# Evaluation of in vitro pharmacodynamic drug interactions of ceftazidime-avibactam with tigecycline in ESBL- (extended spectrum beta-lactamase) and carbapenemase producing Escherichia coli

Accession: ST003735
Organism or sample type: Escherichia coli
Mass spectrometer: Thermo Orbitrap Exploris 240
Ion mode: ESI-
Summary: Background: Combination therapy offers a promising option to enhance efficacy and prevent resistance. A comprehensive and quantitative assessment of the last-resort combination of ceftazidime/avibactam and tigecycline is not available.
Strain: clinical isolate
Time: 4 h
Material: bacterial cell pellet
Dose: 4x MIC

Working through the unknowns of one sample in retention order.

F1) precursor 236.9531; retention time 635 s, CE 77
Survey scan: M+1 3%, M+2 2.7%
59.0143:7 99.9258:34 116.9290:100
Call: Likely inorganic or metal-containing ion. This scan alone may not settle the call. Confidence 0.78.

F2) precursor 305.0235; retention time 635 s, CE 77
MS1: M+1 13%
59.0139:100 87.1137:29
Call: Reads as salt cluster ion (C8H12O8Na3-). This scan alone may not settle the call. Confidence 0.95.

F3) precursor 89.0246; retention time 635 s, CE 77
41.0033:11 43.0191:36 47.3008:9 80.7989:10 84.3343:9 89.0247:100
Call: Ion formula C3H5O3-; adduct and structure open. Confidence 1.00.
Annotated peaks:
41.0033: C2HO-
43.0191: C2H3O-
89.0247: C3H5O3- (precursor)

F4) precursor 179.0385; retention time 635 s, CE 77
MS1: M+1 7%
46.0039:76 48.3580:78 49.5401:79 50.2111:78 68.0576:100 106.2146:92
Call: Ion formula probably C6H11O4S-. This scan alone may not settle the call. Some main peaks are unassigned, so the spectrum may be mixed.

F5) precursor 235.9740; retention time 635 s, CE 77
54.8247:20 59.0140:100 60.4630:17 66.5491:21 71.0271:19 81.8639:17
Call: Likely inorganic or metal-containing ion. This scan alone may not settle the call. Confidence 0.78.

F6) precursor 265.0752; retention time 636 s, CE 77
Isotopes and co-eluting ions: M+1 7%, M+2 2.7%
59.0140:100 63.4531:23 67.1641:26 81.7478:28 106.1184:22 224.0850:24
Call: Ion formula C10H17O6S-; adduct and structure open. This scan alone may not settle the call. Some main peaks are unassigned, so the spectrum may be mixed.

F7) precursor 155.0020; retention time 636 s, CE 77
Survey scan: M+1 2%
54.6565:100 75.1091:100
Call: Ion formula probably C3H7O5S-. This scan alone may not settle the call.

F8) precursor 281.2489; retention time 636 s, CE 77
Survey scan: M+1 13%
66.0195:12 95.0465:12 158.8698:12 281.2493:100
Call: Ion formula C18H33O2-; adduct and structure open.

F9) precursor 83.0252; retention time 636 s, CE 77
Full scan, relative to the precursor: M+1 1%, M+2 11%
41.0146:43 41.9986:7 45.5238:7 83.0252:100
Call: Ion C3H3N2O-, likely [M-H]- of C3H4N2O; structure open. Confidence 0.98.
Annotated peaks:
41.9986: CNO-
83.0252: C3H3N2O- (precursor)
Candidates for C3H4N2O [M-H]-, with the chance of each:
0.35 N-cyanoacetamide, CC(=O)NC#N
0.65 other

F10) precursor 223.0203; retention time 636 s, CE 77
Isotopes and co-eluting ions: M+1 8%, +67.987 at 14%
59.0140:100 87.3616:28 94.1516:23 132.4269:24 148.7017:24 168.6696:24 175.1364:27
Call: Reads as salt cluster ion (C6H9O6Na2-). This scan alone may not settle the call. Confidence 0.95.

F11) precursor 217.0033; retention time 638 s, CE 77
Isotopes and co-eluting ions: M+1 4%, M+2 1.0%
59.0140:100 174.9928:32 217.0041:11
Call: Formula candidates: C4H11O6P2- (score 0.36, explains 76%). Mass differences fit C2H2O to 174.9928.

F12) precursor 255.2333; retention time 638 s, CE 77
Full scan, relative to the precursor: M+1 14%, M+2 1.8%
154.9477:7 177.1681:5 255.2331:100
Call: Ion formula C16H31O2-; adduct and structure open. This scan alone may not settle the call.

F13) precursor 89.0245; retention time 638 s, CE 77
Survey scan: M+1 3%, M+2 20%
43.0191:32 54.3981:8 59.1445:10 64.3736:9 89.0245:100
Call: Ion formula C3H5O3-; adduct and structure open. This scan alone may not settle the call. Confidence 0.98.
Annotated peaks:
43.0191: C2H3O-
89.0245: C3H5O3- (precursor)

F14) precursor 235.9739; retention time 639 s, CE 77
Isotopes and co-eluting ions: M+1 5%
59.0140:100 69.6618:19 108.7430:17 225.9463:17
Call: Likely inorganic or metal-containing ion. This scan alone may not settle the call. Confidence 0.78.

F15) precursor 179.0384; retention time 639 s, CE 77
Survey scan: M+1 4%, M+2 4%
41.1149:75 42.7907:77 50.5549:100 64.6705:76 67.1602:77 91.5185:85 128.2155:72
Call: Ion formula probably C6H11O4S-. This scan alone may not settle the call. Some main peaks are unassigned, so the spectrum may be mixed.
